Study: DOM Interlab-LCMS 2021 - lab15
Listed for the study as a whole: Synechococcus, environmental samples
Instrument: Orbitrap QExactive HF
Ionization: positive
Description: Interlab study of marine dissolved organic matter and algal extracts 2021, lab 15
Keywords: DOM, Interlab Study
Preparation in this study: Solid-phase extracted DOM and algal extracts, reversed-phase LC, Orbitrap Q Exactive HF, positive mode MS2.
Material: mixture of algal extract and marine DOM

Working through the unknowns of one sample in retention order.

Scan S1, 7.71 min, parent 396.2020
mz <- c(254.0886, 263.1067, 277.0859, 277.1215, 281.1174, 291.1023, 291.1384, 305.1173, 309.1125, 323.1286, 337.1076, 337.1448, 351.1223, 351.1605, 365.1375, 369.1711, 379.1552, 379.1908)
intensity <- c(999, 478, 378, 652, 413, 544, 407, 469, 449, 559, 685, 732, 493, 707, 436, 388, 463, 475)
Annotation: Tentative composition C20H30NO7+. Much of the strong signal is not assigned to this ion.

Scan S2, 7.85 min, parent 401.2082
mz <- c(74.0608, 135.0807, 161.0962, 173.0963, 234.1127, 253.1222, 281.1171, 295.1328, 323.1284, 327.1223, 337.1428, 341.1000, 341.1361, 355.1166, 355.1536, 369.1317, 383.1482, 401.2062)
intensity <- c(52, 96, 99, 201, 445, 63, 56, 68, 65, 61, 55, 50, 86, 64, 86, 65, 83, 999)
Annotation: Small ions: 135.0807 C9H11O+, 74.0608 C3H8NO+. Tentative formulas, best first: C22H29N2O5+, score 0.10. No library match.

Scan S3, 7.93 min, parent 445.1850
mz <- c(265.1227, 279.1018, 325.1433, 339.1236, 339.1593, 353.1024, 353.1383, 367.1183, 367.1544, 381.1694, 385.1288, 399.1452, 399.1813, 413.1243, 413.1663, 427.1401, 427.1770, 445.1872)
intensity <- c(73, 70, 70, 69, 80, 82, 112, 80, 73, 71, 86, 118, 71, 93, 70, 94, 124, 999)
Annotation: Tentative composition C24H29O8+. (p = 0.59).
Annotated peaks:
  445.1872 precursor
  427.1770 C24H27O7+ loss of H2O
  399.1813 C23H27O6+ loss of CH2O2
  399.1452 C22H23O7+ loss of C2H6O
  385.1288 C21H21O7+ loss of C3H8O
  381.1694 C23H25O5+ loss of CH2O2 + H2O
  367.1544 C22H23O5+ loss of C2H6O3
  367.1183 C21H19O6+ loss of C3H10O2
  353.1383 C21H21O5+ loss of C3H8O3
  339.1593 C21H23O4+
  339.1236 C20H19O5+
  325.1433 C20H21O4+
  279.1018 C18H15O3+
  265.1227 C18H17O2+

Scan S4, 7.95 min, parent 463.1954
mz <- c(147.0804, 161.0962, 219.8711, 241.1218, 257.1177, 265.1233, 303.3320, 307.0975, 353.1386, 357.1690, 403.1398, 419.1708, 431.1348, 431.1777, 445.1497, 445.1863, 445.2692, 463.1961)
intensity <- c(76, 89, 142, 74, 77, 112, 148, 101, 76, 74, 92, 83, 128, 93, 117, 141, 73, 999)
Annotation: Tentative composition C24H31O9+. This scan alone may not settle the call. (p = 0.68).
Annotated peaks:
  463.1961 precursor
  445.1863 C24H29O8+ loss of H2O
  419.1708 C22H27O8+ loss of C2H4O
  403.1398 C21H23O8+ loss of C3H8O
  353.1386 C21H21O5+
  265.1233 C18H17O2+
  257.1177 C16H17O3+
  161.0962 C11H13O+
  147.0804 C10H11O+

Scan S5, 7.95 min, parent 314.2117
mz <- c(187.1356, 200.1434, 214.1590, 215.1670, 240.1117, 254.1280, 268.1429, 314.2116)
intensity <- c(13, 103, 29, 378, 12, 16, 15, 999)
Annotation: Tentative formulas, best first: C20H28NO2+, score 0.90. Top candidate: [M+H]+ of C20H27NO2. Assuming C20H28NO2+: assigned ions: 214.1590 C15H20N+, 200.1434 C14H18N+. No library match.

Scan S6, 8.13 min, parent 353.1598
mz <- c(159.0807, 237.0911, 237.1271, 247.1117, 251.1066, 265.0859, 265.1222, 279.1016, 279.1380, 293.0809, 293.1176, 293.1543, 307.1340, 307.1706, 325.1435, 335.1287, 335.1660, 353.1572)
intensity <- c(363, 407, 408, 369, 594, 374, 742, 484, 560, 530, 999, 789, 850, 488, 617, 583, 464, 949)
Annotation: Composition C18H25O7+; not identified further. This ion alone may not settle the call.

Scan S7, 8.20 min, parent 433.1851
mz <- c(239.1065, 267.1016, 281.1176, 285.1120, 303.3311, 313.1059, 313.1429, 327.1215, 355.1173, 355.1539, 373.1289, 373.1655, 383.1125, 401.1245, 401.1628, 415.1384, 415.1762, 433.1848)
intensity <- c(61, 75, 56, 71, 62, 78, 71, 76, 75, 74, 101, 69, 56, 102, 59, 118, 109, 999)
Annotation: Tentative composition C23H29O8+. (p = 0.85).
Annotated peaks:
  433.1848 precursor
  415.1762 C23H27O7+ loss of H2O
  373.1655 C21H25O6+ loss of C2H4O2
  373.1289 C20H21O7+ loss of C3H8O
  355.1539 C21H23O5+ loss of C2H6O3
  355.1173 C20H19O6+ loss of C3H10O2
  285.1120 C17H17O4+
  281.1176 C18H17O3+
  267.1016 C17H15O3+
  239.1065 C16H15O2+
Ranked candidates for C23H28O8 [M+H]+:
  Salvinorin A, COC(=O)C1CC(OC(C)=O)C(=O)C2C1(C)CCC1C(=O)OC(c3ccoc3)CC12C (0.23)
  something else (0.77)

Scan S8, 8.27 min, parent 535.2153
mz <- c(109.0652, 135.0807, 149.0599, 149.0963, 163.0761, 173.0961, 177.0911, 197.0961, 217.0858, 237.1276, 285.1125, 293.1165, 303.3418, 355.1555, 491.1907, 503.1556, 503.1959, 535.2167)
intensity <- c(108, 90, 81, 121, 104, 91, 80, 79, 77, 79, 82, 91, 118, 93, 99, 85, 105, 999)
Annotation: Tentative composition C25H36NaO11+. (p = 0.55).
Annotated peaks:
  535.2167 precursor
  293.1165 C17H18NaO3+
  285.1125 C17H17O4+
  237.1276 C17H17O+
  217.0858 C13H13O3+
  197.0961 C14H13O+
  177.0911 C11H13O2+
  173.0961 C12H13O+
  163.0761 C10H11O2+
  149.0963 C10H13O+
  149.0599 C9H9O2+
  135.0807 C9H11O+
  109.0652 C7H9O+

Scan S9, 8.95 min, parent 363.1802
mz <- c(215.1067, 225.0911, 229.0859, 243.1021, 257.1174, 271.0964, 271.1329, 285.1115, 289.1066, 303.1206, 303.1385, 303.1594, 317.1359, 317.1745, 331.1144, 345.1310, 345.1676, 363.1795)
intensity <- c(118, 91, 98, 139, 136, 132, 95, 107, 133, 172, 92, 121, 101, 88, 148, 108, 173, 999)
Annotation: Ion C20H27O6+, likely [M+H]+ of C20H26O6; structure open. (p = 0.84).
Annotated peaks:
  363.1795 precursor
  317.1745 C19H25O4+ loss of CH2O2
  303.1594 C18H23O4+ loss of C2H4O2
  271.1329 C17H19O3+ loss of C3H8O3
  257.1174 C16H17O3+
  243.1021 C15H15O3+
  229.0859 C14H13O3+
  215.1067 C14H15O2+

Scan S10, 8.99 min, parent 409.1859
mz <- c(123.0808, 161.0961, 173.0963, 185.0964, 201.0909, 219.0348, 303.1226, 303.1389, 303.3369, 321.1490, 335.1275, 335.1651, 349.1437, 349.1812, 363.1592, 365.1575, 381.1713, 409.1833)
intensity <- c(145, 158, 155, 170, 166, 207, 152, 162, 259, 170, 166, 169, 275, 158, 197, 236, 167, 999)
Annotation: Tentative composition C21H29O8+. This scan alone may not settle the call.

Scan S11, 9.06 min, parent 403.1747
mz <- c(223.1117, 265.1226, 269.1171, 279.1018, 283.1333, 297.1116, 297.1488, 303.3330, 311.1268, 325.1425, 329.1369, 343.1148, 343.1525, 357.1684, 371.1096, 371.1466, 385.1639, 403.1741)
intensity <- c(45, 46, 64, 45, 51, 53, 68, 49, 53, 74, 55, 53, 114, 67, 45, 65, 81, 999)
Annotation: Ion C22H27O7+, likely [M+H]+ of C22H26O7; structure open. This scan alone may not settle the call. (p = 0.74).
Annotated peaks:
  403.1741 precursor
  297.1488 C19H21O3+
  283.1333 C18H19O3+
  269.1171 C17H17O3+
  265.1226 C18H17O2+
  223.1117 C16H15O+

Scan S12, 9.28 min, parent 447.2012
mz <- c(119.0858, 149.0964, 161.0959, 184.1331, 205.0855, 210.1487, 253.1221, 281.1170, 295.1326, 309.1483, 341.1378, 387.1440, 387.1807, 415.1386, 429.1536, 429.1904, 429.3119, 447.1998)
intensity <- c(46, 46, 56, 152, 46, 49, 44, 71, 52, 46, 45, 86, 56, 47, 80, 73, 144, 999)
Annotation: Composition C24H31O8+; not identified further. (p = 0.96).
Annotated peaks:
  447.1998 precursor
  429.1904 C24H29O7+ loss of H2O
  387.1807 C22H27O6+ loss of C2H4O2
  387.1440 C21H23O7+ loss of C3H8O
  309.1483 C20H21O3+
  295.1326 C19H19O3+
  281.1170 C18H17O3+
  253.1221 C17H17O2+
  205.0855 C12H13O3+
  161.0959 C11H13O+
  149.0964 C10H13O+
  119.0858 C9H11+
Ranked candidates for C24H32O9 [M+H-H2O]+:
  CCCC(=O)OC1C(=O)OC2CC3C(C)=CC(=O)C(O)C3(C)C3C4(O)OCC23C1C(C)C4O (0.11)
  something else (0.89)

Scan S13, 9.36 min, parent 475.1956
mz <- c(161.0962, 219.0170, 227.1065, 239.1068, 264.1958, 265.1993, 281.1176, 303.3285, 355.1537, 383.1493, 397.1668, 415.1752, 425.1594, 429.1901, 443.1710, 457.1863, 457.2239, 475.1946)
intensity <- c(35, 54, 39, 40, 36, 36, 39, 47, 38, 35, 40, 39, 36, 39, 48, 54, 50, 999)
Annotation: Tentative composition C25H31O9+. This scan alone may not settle the call. (p = 0.81).
Annotated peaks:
  475.1946 precursor
  457.1863 C25H29O8+ loss of H2O
  443.1710 C24H27O8+ loss of CH4O
  425.1594 C24H25O7+ loss of CH6O2
  415.1752 C23H27O7+ loss of C2H4O2
  397.1668 C23H25O6+ loss of C2H6O3
  383.1493 C22H23O6+ loss of C3H8O3
  355.1537 C21H23O5+
  281.1176 C18H17O3+
  239.1068 C16H15O2+
  227.1065 C15H15O2+
  161.0962 C11H13O+

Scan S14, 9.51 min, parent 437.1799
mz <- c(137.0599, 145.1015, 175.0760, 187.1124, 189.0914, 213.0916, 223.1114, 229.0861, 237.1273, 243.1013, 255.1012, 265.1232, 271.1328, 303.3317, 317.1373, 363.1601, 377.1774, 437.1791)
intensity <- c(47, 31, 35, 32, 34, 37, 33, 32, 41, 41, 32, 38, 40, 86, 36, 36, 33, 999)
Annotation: Tentative composition C22H29O9+. This scan alone may not settle the call. (p = 0.75).
Annotated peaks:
  437.1791 precursor
  271.1328 C17H19O3+
  243.1013 C15H15O3+
  237.1273 C17H17O+
  229.0861 C14H13O3+
  223.1114 C16H15O+
  213.0916 C14H13O2+
  189.0914 C12H13O2+
  187.1124 C13H15O+
  175.0760 C11H11O2+
  145.1015 C11H13+
  137.0599 C8H9O2+

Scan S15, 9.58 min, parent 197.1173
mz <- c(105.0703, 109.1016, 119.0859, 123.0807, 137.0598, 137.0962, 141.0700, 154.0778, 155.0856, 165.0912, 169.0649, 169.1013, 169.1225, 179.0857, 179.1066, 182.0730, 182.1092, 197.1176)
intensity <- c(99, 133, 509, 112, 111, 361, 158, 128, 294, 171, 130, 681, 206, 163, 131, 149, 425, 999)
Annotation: Composition C11H17O3+; not identified further.

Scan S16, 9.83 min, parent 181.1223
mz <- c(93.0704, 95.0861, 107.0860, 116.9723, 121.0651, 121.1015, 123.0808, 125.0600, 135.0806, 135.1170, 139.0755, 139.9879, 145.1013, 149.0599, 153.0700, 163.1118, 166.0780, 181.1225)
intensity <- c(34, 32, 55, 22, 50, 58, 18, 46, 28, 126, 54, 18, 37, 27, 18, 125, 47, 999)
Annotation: [M+H]+ of C11H16O2, probably Dihydroactinidiolide, CC1(C)CCCC2(C)OC(=O)C=C12. Likely class: Benzofurans. (p = 0.81).
Annotated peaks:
  181.1225 precursor
  163.1118 C11H15O+ loss of H2O
  145.1013 C11H13+ loss of 2 H2O
  139.0755 C8H11O2+ loss of C3H6
  135.1170 C10H15+ loss of CH2O2
  135.0806 C9H11O+ loss of C2H6O
  125.0600 C7H9O2+ loss of C4H8
  123.0808 C8H11O+ loss of C3H6O
  121.1015 C9H13+ loss of C2H4O2
  121.0651 C8H9O+ loss of C3H8O
  107.0860 C8H11+ loss of C3H6O2
  95.0861 C7H11+ loss of C4H6O2
  93.0704 C7H9+ loss of C4H8O2
Ranked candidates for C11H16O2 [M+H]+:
  Dihydroactinidiolide, CC1(C)CCCC2(C)OC(=O)C=C12 (0.81)
  something else (0.19)

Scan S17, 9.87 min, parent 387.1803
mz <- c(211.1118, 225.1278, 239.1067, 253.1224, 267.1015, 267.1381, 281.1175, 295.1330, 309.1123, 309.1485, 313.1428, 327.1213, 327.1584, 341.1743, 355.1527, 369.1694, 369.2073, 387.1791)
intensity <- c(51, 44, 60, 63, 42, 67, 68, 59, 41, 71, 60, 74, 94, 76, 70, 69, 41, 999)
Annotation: Composition C22H27O6+; not identified further. (p = 0.97).
Annotated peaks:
  387.1791 precursor
  369.1694 C22H25O5+ loss of H2O
  309.1485 C20H21O3+ loss of C2H6O3
  309.1123 C19H17O4+ loss of C3H10O2
  295.1330 C19H19O3+ loss of C3H8O3
  281.1175 C18H17O3+
  267.1381 C18H19O2+
  267.1015 C17H15O3+
  253.1224 C17H17O2+
  239.1067 C16H15O2+
  225.1278 C16H17O+
  211.1118 C15H15O+

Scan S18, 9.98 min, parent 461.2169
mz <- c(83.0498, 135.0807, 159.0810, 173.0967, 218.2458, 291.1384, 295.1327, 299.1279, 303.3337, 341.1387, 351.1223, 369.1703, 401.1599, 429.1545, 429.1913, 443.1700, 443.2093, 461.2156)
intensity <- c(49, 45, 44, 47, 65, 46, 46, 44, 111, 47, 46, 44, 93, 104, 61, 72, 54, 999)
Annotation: Tentative composition C25H33O8+. (p = 0.88).
Annotated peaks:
  461.2156 precursor
  429.1913 C24H29O7+ loss of CH4O
  401.1599 C22H25O7+ loss of C3H8O
  369.1703 C22H25O5+ loss of C3H8O3
  341.1387 C20H21O5+
  299.1279 C18H19O4+
  295.1327 C19H19O3+
  173.0967 C12H13O+
  159.0810 C11H11O+
  135.0807 C9H11O+
  83.0498 C5H7O+

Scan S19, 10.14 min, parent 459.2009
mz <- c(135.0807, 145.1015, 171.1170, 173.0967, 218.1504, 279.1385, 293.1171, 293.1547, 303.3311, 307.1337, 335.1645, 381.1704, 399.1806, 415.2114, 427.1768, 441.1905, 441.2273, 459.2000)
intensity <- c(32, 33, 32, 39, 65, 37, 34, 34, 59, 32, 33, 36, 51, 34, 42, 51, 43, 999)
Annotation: Tentative composition C25H31O8+. (p = 0.57).
Annotated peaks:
  459.2000 precursor
  441.1905 C25H29O7+ loss of H2O
  427.1768 C24H27O7+ loss of CH4O
  415.2114 C24H31O6+ loss of CO2
  399.1806 C23H27O6+ loss of C2H4O2
  381.1704 C23H25O5+ loss of C2H6O3
  335.1645 C22H23O3+
  307.1337 C20H19O3+
  293.1547 C20H21O2+
  293.1171 C19H17O3+
  279.1385 C19H19O2+
  173.0967 C12H13O+
  171.1170 C13H15+
  145.1015 C11H13+
  135.0807 C9H11O+
Ranked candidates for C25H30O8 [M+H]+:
  C=Cc1occc1C1CC2(C)C(CCC3(C)C(C(=O)OC)CC(OC(C)=O)C(=O)C32)C(=O)O1 (0.13)
  something else (0.87)

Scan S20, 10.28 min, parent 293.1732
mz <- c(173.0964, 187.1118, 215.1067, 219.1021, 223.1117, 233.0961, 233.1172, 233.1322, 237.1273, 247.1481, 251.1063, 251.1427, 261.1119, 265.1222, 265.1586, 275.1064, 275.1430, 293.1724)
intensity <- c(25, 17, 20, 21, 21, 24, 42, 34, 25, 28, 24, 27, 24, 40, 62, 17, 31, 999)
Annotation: No formula scored well. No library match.

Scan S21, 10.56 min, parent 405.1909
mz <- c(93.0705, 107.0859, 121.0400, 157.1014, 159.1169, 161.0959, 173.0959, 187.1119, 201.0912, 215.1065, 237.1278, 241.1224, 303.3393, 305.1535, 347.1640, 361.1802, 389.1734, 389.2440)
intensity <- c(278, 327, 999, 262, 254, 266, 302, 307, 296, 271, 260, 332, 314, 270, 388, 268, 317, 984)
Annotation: Ion C22H29O7+, likely [M+H]+ of C22H28O7; structure open. (p = 0.76).
Annotated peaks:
  305.1535 C21H21O2+
  241.1224 C16H17O2+
  237.1278 C17H17O+
  215.1065 C14H15O2+
  201.0912 C13H13O2+
  187.1119 C13H15O+
  173.0959 C12H13O+
  161.0959 C11H13O+
  159.1169 C12H15+
  157.1014 C12H13+
  107.0859 C8H11+
  93.0705 C7H9+
Ranked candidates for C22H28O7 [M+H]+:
  Eupacunin, C=C1C(=O)OC2C=C(C)C(OC(C)=O)CC(O)C(C)=CC(OC(=O)C(C)=CC)C12 (0.10)
  something else (0.90)

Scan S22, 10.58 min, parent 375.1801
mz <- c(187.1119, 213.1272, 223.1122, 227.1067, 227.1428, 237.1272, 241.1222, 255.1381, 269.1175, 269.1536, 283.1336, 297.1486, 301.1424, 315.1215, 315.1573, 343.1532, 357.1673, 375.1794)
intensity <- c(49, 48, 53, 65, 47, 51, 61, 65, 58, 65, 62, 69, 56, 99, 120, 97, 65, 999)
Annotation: Ion C21H27O6+, likely [M+H]+ of C21H26O6; structure open. (p = 0.70).
Annotated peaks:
  375.1794 precursor
  297.1486 C19H21O3+ loss of C2H6O3
  283.1336 C18H19O3+ loss of C3H8O3
  269.1536 C18H21O2+
  269.1175 C17H17O3+
  255.1381 C17H19O2+
  241.1222 C16H17O2+
  237.1272 C17H17O+
  227.1428 C16H19O+
  227.1067 C15H15O2+
  223.1122 C16H15O+
  213.1272 C15H17O+
  187.1119 C13H15O+

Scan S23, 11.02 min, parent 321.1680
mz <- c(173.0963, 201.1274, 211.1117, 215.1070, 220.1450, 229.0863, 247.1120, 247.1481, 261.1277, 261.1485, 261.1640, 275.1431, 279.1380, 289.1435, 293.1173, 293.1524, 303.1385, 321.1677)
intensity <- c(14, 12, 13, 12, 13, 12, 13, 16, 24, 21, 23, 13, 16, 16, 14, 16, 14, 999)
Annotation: Tentative composition C16H26NaO5+. This ion alone may not settle the call.

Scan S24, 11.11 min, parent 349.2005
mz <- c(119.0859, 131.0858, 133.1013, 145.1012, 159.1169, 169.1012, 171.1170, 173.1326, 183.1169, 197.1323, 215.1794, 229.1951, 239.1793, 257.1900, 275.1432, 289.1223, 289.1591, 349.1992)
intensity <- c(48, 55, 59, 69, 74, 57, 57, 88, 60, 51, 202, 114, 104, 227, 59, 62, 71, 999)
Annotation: Tentative formulas, best first: C20H29O5+, score 0.70. Assuming C20H29O5+: fragments: 257.1900 C18H25O+, 239.1793 C18H23+, 229.1951 C17H25+, 215.1794 C16H23+, 197.1323 C15H17+, 183.1169 C14H15+, 173.1326 C13H17+, 171.1170 C13H15+, 169.1012 C13H13+, 159.1169 C12H15+, 145.1012 C11H13+, 133.1013 C10H13+, 131.0858 C10H11+, 119.0859 C9H11+. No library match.

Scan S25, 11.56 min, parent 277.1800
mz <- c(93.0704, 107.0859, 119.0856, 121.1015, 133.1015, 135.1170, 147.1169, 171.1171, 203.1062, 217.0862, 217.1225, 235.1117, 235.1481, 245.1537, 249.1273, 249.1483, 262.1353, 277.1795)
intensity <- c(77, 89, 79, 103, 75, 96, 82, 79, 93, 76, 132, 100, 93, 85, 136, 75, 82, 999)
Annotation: Composition C17H25O3+; not identified further. (p = 0.99).
Annotated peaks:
  277.1795 precursor
  249.1483 C15H21O3+ loss of C2H4
  245.1537 C16H21O2+ loss of CH4O
  217.1225 C14H17O2+ loss of C3H8O
  203.1062 C13H15O2+ loss of C4H10O
  171.1171 C13H15+
  147.1169 C11H15+
  135.1170 C10H15+
  133.1015 C10H13+
  121.1015 C9H13+
  119.0856 C9H11+
  107.0859 C8H11+
  93.0704 C7H9+
